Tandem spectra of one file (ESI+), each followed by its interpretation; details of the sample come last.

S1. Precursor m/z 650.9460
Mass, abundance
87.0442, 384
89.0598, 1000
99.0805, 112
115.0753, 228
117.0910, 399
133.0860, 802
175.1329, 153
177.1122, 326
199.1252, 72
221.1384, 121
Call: Low-mass fragments fit 89.0598 C4H9O2+, 87.0442 C4H7O2+. tR 341 s.

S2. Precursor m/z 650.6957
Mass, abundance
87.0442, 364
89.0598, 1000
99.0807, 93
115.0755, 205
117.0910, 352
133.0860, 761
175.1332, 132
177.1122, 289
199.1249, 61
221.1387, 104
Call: Low-mass fragments fit 115.0755 C6H11O2+, 99.0807 C6H11O+, 89.0598 C4H9O2+, 87.0442 C4H7O2+. tR 341 s.

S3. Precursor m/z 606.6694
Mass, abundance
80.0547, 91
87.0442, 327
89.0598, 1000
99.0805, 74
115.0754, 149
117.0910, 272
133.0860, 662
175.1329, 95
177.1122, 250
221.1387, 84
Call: Low-mass fragments fit 89.0598 C4H9O2+, 87.0442 C4H7O2+. tR 342 s.

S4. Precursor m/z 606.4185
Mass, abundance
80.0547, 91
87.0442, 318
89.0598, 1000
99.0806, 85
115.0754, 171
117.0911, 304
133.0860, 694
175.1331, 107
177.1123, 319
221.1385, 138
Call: Low-mass fragments fit 133.0860 C6H13O3+, 117.0911 C6H13O2+, 99.0806 C6H11O+, 89.0598 C4H9O2+, 87.0442 C4H7O2+. Candidate ion formulas, none certain: C31H60NO10+ 0.25. tR 343 s.

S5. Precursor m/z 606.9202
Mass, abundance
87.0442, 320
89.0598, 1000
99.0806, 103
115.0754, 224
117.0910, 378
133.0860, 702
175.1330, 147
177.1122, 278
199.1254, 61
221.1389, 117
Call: Low-mass fragments fit 115.0754 C6H11O2+, 99.0806 C6H11O+, 89.0598 C4H9O2+, 87.0442 C4H7O2+. tR 343 s.

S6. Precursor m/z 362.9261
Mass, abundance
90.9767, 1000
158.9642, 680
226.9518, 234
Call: Reads as inorganic or metal-containing ion. tR 345 s.

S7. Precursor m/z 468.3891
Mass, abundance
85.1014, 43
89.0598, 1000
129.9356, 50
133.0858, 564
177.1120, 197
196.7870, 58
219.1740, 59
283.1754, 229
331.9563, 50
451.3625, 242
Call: Likely formula C24H50O7 ([M+NH4]+, ion C24H54NO7+). Likely class: Organooxygen compounds. tR 348 s.
Peak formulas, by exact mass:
- 85.1014 C6H13+
- 219.1740 C15H23O+
- 283.1754 C12H27O7+
- 451.3625 C24H51O7+ (loss of NH3)
Possible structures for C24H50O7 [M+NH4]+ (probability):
- 38% Hexaethylene glycol monododecyl ether, CCCCCCCCCCCCOCCOCCOCCOCCOCCOCCO
- 5% CCCCCCCCCCC(C)OCCOCCOCCOCCOCCOCCO (in silico)
- 57% other

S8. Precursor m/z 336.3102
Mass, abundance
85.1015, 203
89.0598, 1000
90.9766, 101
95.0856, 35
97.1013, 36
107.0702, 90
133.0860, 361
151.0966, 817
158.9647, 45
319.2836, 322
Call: [M+NH4]+ of C18H38O4; probably Triethylene Glycol Monododecyl Ether, CCCCCCCCCCCCOCCOCCOCCO or a near isomer. tR 350 s.
Peak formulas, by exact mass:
- 85.1015 C6H13+
- 107.0702 C4H11O3+
- 151.0966 C6H15O4+
- 319.2836 C18H39O4+ (loss of NH3)
Possible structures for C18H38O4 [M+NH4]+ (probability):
- 72% Triethylene Glycol Monododecyl Ether, CCCCCCCCCCCCOCCOCCOCCO
- 6% 2-[2-[2-(10-methylundecoxy)ethoxy]ethoxy]ethanol, CC(C)CCCCCCCCCOCCOCCOCCO
- 5% 2-[2-[2-(3-methylundecoxy)ethoxy]ethoxy]ethanol, CCCCCCCCC(C)CCOCCOCCOCCO
- 4% 2-[2-[2-(9-methylundecoxy)ethoxy]ethoxy]ethanol, CCC(C)CCCCCCCCOCCOCCOCCO
- 3% 2-[2-[2-(5-methylundecoxy)ethoxy]ethoxy]ethanol, CCCCCCC(C)CCCCOCCOCCOCCO
- 10% other

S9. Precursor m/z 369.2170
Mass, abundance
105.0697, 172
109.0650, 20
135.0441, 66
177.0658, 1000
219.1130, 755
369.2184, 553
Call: Likely formula C22H28N2O3 ([M+H]+, ion C22H29N2O3+). tR 351 s.
Peak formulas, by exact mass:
- 105.0697 C8H9+
- 135.0441 C8H7O2+
- 177.0658 C9H9N2O2+
- 219.1130 C12H15N2O2+
- 369.2184 precursor

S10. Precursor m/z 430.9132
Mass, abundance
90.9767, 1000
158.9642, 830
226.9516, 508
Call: Probably not a sample metabolite as such: salt cluster ion, C6H6O12Na7+. tR 353 s.

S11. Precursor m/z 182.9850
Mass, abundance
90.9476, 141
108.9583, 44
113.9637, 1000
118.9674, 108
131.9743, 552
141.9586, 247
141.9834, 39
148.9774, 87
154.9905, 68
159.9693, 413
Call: Reads as inorganic or metal-containing ion. tR 353 s.

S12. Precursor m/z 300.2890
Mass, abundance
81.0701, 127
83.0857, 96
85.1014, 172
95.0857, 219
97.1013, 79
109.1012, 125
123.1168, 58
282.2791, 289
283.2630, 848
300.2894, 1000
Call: [M+H]+ of C18H37NO2; probably Palmitoylethanolamide, CCCCCCCCCCCCCCCC(=O)NCCO or a near isomer. Likely class: Organonitrogen compounds. tR 354 s.
Peak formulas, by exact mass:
- 81.0701 C6H9+
- 83.0857 C6H11+
- 85.1014 C6H13+
- 95.0857 C7H11+
- 97.1013 C7H13+
- 109.1012 C8H13+
- 123.1168 C9H15+
- 282.2791 C18H36NO+ (loss of H2O)
- 283.2630 C18H35O2+ (loss of NH3)
- 300.2894 precursor
Possible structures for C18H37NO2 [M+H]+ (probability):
- 76% Palmitoylethanolamide, CCCCCCCCCCCCCCCC(=O)NCCO
- 4% 2-aminoethyl hexadecanoate, CCCCCCCCCCCCCCCC(=O)OCCN
- 20% other

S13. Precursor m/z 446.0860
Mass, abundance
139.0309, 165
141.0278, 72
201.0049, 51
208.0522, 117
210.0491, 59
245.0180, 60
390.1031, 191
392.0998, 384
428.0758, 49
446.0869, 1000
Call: Mass differences fit H2O to 428.0758. tR 354 s.

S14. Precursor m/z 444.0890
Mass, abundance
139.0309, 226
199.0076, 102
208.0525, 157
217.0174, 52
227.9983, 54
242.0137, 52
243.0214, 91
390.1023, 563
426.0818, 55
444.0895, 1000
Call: Unknown. tR 354 s.

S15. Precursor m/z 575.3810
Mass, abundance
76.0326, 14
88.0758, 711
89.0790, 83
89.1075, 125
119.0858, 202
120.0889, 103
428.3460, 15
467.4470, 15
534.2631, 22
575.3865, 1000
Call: Low-mass fragments fit 119.0858 C9H11+, 89.1075 C4H13N2+, 88.0758 C4H10NO+. tR 358 s.

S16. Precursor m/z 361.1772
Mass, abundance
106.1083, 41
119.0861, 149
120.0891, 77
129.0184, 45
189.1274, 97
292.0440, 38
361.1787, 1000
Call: Best ion formula, uncertain: C22H26NaO3+. This scan alone may not settle the call. tR 358 s.
Peak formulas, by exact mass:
- 119.0861 C9H11+
- 189.1274 C13H17O+
- 361.1787 precursor

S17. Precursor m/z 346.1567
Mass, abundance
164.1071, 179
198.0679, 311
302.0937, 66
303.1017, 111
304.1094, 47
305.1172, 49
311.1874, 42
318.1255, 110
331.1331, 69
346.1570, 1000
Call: Likely formula C20H24ClNO2 ([M+H]+, ion C20H25ClNO2+). tR 359 s.
Peak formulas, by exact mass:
- 164.1071 C10H14NO+
- 198.0679 C10H13ClNO+
- 302.0937 C17H17ClNO2+ (loss of C3H8)
- 303.1017 C17H18ClNO2+•
- 304.1094 C17H19ClNO2+ (loss of C3H6)
- 305.1172 C17H20ClNO2+•
- 311.1874 C20H25NO2+•
- 318.1255 C18H21ClNO2+ (loss of C2H4)
- 331.1331 C19H22ClNO2+•
- 346.1570 precursor
Possible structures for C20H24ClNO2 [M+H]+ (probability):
- 11% CC1=CC(=O)C(C(C)C)=CC1=Nc1cc(C(C)C)c(O)c(Cl)c1C (in silico)
- 89% other

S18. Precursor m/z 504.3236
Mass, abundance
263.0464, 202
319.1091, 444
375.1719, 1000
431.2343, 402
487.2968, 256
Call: Tentatively CC(C)(C)c1cc2c(c(C(C)(C)C)c1)OP(=O)(O)Oc1c(cc(C(C)(C)C)cc1C(C)(C)C)C2 (C29H43O4P, [M+NH4]+). tR 360 s.
Peak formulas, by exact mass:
- 263.0464 C13H12O4P+
- 319.1091 C17H20O4P+
- 375.1719 C21H28O4P+
- 431.2343 C25H36O4P+ (loss of C4H11N)
- 487.2968 C29H44O4P+ (loss of NH3)
Possible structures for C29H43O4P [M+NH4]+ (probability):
- 63% CC(C)(C)c1cc2c(c(C(C)(C)C)c1)OP(=O)(O)Oc1c(cc(C(C)(C)C)cc1C(C)(C)C)C2
- 37% other

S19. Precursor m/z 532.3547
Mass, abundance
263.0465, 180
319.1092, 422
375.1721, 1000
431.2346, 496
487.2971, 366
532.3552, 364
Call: Mass differences fit C2H7N to 487.2971. Candidate ion formulas, none certain: C31H51NO4P+ 0.37. tR 360 s.

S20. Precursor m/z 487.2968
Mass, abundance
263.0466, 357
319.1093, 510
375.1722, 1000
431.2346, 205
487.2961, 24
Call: Tentatively CC(C)(C)c1cc2c(c(C(C)(C)C)c1)OP(=O)(O)Oc1c(cc(C(C)(C)C)cc1C(C)(C)C)C2 (C29H43O4P, [M+H]+). tR 361 s.
Peak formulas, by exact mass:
- 263.0466 C13H12O4P+
- 319.1093 C17H20O4P+
- 375.1722 C21H28O4P+
- 431.2346 C25H36O4P+ (loss of C4H8)
- 487.2961 precursor
Possible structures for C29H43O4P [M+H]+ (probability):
- 54% CC(C)(C)c1cc2c(c(C(C)(C)C)c1)OP(=O)(O)Oc1c(cc(C(C)(C)C)cc1C(C)(C)C)C2
- 4% CC(C)(C)c1ccc2c(C(C)(C)C)c1Cc1c(C(C)(C)C)ccc(c1C(C)(C)C)OP(=O)(O)O2
- 4% COP1(=O)Oc2c(cc(C(C)(C)C)cc2C(C)(C)C)-c2cc(C(C)(C)C)cc(C(C)(C)C)c2O1
- 4% CC(C)(C)c1cc2c(c(C(C)(C)C)c1)Cc1c(cc(C(C)(C)C)cc1C(C)(C)C)OP(=O)(O)O2
- 34% other

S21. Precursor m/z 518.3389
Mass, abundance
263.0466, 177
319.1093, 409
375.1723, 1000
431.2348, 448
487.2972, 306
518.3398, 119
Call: Mass differences fit CH5N to 487.2972. Candidate ion formulas, none certain: C30H49NO4P+ 0.34. tR 361 s.

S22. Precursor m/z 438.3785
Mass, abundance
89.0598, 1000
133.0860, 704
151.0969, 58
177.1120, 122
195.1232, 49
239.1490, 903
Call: Likely formula C23H48O6 ([M+NH4]+, ion C23H52NO6+). Likely class: Organooxygen compounds. tR 362 s.
Peak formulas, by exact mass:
- 151.0969 C6H15O4+
- 195.1232 C8H19O5+
- 239.1490 C10H23O6+
Possible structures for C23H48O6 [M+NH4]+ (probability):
- 20% 2-[2-[2-[2-(2-tridecoxyethoxy)ethoxy]ethoxy]ethoxy]ethanol, CCCCCCCCCCCCCOCCOCCOCCOCCOCCO
- 11% CCCCCCCCCCCC(C)OCCOCCOCCOCCOCCO (in silico)
- 69% other

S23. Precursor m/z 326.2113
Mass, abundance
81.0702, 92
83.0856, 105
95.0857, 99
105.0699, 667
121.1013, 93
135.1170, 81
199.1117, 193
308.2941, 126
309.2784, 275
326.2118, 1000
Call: Best ion formula, uncertain: C21H28NO2+. tR 363 s.
Peak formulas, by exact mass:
- 81.0702 C6H9+
- 83.0856 C6H11+
- 95.0857 C7H11+
- 105.0699 C8H9+
- 121.1013 C9H13+
- 135.1170 C10H15+
- 199.1117 C14H15O+
- 326.2118 precursor

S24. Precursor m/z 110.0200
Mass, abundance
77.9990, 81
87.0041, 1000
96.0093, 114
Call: Probably not a sample metabolite as such: magnesium adduct ion, MgC2H4N3O+. tR 365 s.

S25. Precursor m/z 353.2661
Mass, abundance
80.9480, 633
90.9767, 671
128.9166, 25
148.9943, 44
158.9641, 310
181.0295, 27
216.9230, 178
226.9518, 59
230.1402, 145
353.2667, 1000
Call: Ion formula C19H38NaO4+; adduct and structure open. This scan alone may not settle the call. Some main peaks are unassigned, so the spectrum may be mixed. tR 378 s.

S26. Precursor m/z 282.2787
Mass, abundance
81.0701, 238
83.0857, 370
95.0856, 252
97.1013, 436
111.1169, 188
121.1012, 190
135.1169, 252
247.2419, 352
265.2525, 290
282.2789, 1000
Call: Tentatively the lipid FA 18:1 amide (C18H35NO, [M+H]+). tR 379 s.
Peak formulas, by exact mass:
- 81.0701 C6H9+
- 83.0857 C6H11+
- 95.0856 C7H11+
- 97.1013 C7H13+
- 111.1169 C8H15+
- 121.1012 C9H13+
- 135.1169 C10H15+
- 247.2419 C18H31+ (loss of H2O + NH3)
- 265.2525 C18H33O+ (loss of NH3)
- 282.2789 precursor

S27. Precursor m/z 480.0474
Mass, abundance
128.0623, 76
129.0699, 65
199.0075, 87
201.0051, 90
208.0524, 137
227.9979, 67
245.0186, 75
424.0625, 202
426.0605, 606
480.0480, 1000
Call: Reads as metal adduct ion. tR 379 s.

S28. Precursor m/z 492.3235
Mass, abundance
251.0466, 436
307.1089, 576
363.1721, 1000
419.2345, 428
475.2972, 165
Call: Tentatively bis(2,4-ditert-butylphenyl) hydrogen phosphate, CC(C)(C)c1ccc(OP(=O)(O)Oc2ccc(C(C)(C)C)cc2C(C)(C)C)c(C(C)(C)C)c1 (C28H43O4P, [M+NH4]+). Likely class: Organic phosphoric acids and derivatives. tR 379 s.
Peak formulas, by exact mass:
- 251.0466 C12H12O4P+
- 307.1089 C16H20O4P+
- 363.1721 C20H28O4P+
- 419.2345 C24H36O4P+ (loss of C4H11N)
- 475.2972 C28H44O4P+ (loss of NH3)
Possible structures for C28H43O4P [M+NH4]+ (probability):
- 64% bis(2,4-ditert-butylphenyl) hydrogen phosphate, CC(C)(C)c1ccc(OP(=O)(O)Oc2ccc(C(C)(C)C)cc2C(C)(C)C)c(C(C)(C)C)c1
- 4% bis(2,6-ditert-butylphenyl) hydrogen phosphate, CC(C)(C)c1cccc(C(C)(C)C)c1OP(=O)(O)Oc1c(C(C)(C)C)cccc1C(C)(C)C
- 3% bis(3,5-ditert-butylphenyl) hydrogen phosphate, CC(C)(C)c1cc(OP(=O)(O)Oc2cc(C(C)(C)C)cc(C(C)(C)C)c2)cc(C(C)(C)C)c1
- 29% other

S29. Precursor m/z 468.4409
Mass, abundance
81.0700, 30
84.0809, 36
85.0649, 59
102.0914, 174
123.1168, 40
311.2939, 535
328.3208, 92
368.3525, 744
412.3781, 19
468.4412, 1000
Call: [M+H]+ of C29H57NO3; probably CCCCCCCCCCCCCCCCCC(=O)OCCN1C(C)(C)CC(O)CC1(C)C or a near isomer. Likely class: Fatty Acyls. tR 380 s.
Peak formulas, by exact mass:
- 81.0700 C6H9+
- 84.0809 C5H10N+
- 85.0649 C5H9O+
- 102.0914 C5H12NO+
- 123.1168 C9H15+
- 311.2939 C20H39O2+
- 328.3208 C20H42NO2+
- 368.3525 C23H46NO2+
- 468.4412 precursor
Possible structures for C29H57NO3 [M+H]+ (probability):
- 71% CCCCCCCCCCCCCCCCCC(=O)OCCN1C(C)(C)CC(O)CC1(C)C
- 29% other

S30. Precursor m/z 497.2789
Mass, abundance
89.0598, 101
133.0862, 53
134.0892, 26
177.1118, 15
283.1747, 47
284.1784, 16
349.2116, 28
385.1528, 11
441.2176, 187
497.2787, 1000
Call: Ion formula C28H43NaO4P+; adduct and structure open. This ion alone may not settle the call. tR 380 s.

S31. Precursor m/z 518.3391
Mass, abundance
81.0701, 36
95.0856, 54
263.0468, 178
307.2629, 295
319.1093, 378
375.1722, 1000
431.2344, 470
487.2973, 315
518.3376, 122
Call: Mass differences fit CH5N to 487.2973. Low-mass fragments fit 95.0856 C7H11+. Candidate ion formulas, none certain: C30H49NO4P+ 0.35. tR 383 s.

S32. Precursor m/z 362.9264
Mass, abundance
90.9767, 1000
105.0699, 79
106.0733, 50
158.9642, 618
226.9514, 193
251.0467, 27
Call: Probably not a sample metabolite as such: salt cluster ion, C5H5O10Na6+. tR 383 s.

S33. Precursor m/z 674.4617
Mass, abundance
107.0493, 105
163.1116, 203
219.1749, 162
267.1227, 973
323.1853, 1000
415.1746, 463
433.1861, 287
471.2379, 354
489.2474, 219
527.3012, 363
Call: [M+NH4]+ of C39H60O8, probably CC(C)(C)c1cc(CCC(=O)OCC(CO)(CO)COC(=O)CCc2cc(C(C)(C)C)c(O)c(C(C)(C)C)c2)cc(C(C)(C)C)c1O. Likely class: Benzene and substituted derivatives. tR 386 s.
Peak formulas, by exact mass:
- 107.0493 C7H7O+ hydroxybenzyl
- 163.1116 C11H15O+
- 219.1749 C15H23O+
- 267.1227 C14H19O5+
- 323.1853 C18H27O5+
- 433.1861 C23H29O8+
- 489.2474 C27H37O8+
Possible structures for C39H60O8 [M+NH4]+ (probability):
- 77% CC(C)(C)c1cc(CCC(=O)OCC(CO)(CO)COC(=O)CCc2cc(C(C)(C)C)c(O)c(C(C)(C)C)c2)cc(C(C)(C)C)c1O
- 23% other

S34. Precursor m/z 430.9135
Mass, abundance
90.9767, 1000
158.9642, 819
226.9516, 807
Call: Probably not a sample metabolite as such: salt cluster ion, C6H6O12Na7+. tR 387 s.

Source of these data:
Organism or sample type: Homo sapiens
Acquired on: Q Exactive
Study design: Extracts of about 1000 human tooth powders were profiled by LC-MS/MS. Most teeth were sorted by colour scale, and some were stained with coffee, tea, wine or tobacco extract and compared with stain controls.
Clinical group: no disease reported
Extract: methanol-water (1:1)
Material: tooth powder
Method: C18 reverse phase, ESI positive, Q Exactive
Title: phase2 1000 teeth
MassIVE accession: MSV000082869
